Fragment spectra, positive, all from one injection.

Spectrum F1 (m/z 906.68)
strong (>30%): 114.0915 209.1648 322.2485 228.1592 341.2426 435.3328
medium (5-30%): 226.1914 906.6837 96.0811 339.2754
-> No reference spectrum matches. Formula: undetermined. Low-mass fragments fit 114.0915 C6H12NO+, 96.0811 C6H10N+. tR 151 s.

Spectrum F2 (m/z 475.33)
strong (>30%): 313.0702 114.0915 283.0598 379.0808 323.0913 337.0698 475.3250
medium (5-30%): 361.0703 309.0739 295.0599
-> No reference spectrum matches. Formula: undetermined. Low-mass fragments fit 114.0915 C6H12NO+. tR 152 s.

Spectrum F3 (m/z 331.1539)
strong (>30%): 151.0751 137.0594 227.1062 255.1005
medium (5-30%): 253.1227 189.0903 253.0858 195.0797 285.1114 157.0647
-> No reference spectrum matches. Formula: undetermined. tR 160 s.

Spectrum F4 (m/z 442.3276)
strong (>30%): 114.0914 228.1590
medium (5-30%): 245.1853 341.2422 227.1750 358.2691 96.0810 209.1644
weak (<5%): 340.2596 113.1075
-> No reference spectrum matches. Formula: undetermined. Low-mass fragments fit 114.0914 C6H12NO+, 96.0810 C6H10N+. tR 161 s.

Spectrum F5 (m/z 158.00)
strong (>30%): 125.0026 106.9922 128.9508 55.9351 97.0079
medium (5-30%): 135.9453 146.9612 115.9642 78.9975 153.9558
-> Reads as inorganic or metal-containing ion. Confidence 0.80. tR 161 s.

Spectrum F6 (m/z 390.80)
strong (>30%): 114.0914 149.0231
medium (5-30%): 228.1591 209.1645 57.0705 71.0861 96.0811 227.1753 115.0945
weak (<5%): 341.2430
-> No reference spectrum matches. Formula: undetermined. Low-mass fragments fit 149.0231 C8H5O3+, 114.0914 C6H12NO+, 96.0811 C6H10N+, 71.0861 C5H11+, 57.0705 C4H9+. tR 163 s.

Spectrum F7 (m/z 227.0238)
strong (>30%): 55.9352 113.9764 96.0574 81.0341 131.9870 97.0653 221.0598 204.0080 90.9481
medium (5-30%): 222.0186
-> Reads as iron adduct ion (FeC8H13NO3+). Confidence 0.85. tR 163 s.

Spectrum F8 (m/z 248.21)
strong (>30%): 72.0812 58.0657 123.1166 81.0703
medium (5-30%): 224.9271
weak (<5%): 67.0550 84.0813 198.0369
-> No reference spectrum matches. Formula: undetermined. Low-mass fragments fit 123.1166 C9H15+, 81.0703 C6H9+, 72.0812 C4H10N+, 58.0657 C3H8N+. tR 165 s.

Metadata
Sample origin: Euphorbiaceae
Instrument: Q-Exactive Plus
Study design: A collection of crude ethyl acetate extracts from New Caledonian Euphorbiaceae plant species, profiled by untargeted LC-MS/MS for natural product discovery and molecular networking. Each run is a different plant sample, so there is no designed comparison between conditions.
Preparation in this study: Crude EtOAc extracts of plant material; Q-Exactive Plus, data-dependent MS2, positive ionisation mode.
Method: Q-Exactive Plus, ddMS2, positive mode
Extract: ethyl acetate
Setting: New Caledonia
Material: plant crude extract
Data set: New Caledonian Euphorbiaceae part1
